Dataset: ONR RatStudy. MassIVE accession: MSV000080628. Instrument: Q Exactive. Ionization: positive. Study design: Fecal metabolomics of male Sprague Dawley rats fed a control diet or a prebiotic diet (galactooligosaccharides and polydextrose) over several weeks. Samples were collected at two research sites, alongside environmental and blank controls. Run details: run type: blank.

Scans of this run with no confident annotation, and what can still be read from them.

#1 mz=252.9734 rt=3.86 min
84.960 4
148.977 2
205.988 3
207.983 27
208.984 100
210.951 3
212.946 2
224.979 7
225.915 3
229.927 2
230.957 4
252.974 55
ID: Reads as inorganic or metal-containing ion. Estimated probability 0.80.

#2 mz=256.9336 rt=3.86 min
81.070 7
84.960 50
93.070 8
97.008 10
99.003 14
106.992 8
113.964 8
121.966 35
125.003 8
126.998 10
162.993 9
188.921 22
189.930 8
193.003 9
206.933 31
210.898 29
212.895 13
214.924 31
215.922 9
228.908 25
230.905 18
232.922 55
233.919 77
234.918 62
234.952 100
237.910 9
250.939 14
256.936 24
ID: Reads as inorganic or metal-containing ion. Estimated probability 0.80.

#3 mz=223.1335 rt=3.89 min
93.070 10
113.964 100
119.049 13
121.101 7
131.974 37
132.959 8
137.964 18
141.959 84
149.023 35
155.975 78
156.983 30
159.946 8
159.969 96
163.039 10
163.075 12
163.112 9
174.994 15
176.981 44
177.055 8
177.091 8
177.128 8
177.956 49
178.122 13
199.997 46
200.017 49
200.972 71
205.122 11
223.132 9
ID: Neutral losses: H2O to 205.122.

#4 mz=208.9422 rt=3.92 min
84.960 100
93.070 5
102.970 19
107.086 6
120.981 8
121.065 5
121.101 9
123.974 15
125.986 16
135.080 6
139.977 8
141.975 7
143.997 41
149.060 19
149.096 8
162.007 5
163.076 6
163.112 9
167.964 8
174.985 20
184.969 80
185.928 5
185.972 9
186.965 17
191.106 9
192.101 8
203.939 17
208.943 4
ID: Unknown.

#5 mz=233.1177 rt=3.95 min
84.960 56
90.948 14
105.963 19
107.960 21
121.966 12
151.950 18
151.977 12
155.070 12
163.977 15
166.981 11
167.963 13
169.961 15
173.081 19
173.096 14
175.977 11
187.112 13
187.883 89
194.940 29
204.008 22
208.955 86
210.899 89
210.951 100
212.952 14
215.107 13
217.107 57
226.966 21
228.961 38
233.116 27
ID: Neutral losses: H2O to 215.107, CH2O2 to 187.112, C2H4O2 to 173.096, C6H6 to 155.070.

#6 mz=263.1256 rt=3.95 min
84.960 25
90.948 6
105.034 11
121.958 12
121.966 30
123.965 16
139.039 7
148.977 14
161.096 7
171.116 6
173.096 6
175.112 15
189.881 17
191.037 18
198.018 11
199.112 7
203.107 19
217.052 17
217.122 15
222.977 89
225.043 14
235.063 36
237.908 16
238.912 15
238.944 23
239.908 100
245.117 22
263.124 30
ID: Tentative composition C15H19O4+. This spectrum alone may not be enough to confirm it. Much of the strong signal is not assigned to this ion.

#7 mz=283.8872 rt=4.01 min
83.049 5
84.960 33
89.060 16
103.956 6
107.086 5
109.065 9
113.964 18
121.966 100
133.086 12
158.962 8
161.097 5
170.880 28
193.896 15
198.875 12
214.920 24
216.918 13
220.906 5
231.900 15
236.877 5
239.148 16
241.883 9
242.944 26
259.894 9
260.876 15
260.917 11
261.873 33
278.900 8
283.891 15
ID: Reads as inorganic or metal-containing ion. Estimated probability 0.80.

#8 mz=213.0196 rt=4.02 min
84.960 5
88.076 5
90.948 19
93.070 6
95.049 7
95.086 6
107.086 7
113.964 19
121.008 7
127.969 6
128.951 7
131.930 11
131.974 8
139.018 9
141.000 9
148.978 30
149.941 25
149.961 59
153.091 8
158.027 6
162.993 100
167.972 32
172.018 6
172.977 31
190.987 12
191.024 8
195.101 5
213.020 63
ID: No annotation.

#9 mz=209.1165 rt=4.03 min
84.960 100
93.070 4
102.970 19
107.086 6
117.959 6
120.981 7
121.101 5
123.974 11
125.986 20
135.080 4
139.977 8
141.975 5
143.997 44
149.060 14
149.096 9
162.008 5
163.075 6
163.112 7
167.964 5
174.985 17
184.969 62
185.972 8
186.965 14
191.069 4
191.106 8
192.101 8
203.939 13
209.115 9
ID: Tentative composition C12H17O3+. This spectrum alone may not be enough to confirm it. Much of the strong signal is not assigned to this ion.

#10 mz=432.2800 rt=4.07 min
87.044 10 C4H7O2+
89.060 100 C4H9O2+ (*CCOCCO)
90.063 3
131.071 3
133.086 64 C6H13O3+ (*CCOCCOCCO)
135.043 3
144.057 3
149.023 4
177.112 19 C8H17O4+ (*CCOCCOCCOCCO)
210.899 3
268.061 5
293.057 4
391.143 4
391.827 5
415.255 18 C18H39O10+
416.254 3
424.023 4
ID: [M+NH4]+ of C18H38O10, probably Nonaethylene glycol, OCCOCCOCCOCCOCCOCCOCCOCCOCCO. Likely class: Organooxygen compounds. Estimated probability 0.86.
Structure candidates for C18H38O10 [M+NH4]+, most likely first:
  Nonaethylene glycol, OCCOCCOCCOCCOCCOCCOCCOCCOCCO, p=0.86
  none of these, p=0.14

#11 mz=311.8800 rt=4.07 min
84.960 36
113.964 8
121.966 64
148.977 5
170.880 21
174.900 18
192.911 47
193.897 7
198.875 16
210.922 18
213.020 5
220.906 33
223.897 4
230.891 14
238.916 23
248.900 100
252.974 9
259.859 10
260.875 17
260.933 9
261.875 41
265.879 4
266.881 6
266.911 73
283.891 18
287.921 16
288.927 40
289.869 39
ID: Reads as inorganic or metal-containing ion. Estimated probability 0.80.

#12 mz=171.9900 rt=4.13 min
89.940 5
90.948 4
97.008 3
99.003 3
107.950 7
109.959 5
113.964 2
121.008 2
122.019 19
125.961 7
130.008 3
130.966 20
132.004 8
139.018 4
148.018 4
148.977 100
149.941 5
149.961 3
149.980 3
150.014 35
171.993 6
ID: Probably not a sample metabolite as such: iron adduct ion, FeC2H9N2O2Na+. Estimated probability 0.91.

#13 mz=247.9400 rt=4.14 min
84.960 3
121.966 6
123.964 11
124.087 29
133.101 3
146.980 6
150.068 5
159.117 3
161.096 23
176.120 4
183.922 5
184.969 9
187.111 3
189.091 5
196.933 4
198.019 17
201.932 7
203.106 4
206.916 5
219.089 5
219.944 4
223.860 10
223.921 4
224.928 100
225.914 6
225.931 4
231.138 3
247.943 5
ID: Reads as inorganic or metal-containing ion. Estimated probability 0.80.

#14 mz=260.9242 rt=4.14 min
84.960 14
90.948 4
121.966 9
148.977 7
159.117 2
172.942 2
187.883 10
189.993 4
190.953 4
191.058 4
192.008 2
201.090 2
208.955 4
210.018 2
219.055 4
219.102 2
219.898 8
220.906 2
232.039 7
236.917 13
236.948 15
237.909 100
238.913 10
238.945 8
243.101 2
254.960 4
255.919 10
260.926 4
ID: Reads as inorganic or metal-containing ion. A better scan would help confirm this. Estimated probability 0.73.

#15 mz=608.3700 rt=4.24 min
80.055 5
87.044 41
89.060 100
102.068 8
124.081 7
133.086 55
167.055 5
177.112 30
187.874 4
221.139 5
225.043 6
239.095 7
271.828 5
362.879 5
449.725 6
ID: No confident match or formula.

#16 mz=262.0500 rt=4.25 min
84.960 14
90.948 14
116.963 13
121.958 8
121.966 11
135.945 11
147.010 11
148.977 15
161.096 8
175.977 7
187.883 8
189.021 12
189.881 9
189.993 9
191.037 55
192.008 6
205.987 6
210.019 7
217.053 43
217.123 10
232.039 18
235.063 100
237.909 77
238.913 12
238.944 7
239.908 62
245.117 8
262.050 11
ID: Neutral losses: CH2O to 232.039.

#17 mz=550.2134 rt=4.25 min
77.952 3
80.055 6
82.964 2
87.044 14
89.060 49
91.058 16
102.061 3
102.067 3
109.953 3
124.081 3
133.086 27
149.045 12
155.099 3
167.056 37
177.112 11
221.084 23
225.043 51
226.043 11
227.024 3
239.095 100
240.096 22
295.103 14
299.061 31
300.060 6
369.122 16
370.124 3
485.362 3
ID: Reads as siloxane background ion. Estimated probability 0.95.

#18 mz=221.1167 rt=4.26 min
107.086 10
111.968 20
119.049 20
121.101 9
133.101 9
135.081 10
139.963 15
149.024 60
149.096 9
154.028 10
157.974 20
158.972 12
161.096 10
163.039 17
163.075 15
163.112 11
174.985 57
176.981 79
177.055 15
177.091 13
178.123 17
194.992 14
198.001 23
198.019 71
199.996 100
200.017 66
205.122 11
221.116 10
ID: Tentative composition C13H17O3+. Much of the strong signal is not assigned to this ion.

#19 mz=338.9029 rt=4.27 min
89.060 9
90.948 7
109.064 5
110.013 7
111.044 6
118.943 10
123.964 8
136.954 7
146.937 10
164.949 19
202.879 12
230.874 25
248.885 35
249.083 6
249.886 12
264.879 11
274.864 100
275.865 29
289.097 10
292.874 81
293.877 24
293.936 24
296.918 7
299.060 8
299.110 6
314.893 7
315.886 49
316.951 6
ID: Reads as inorganic or metal-containing ion. Estimated probability 0.80.
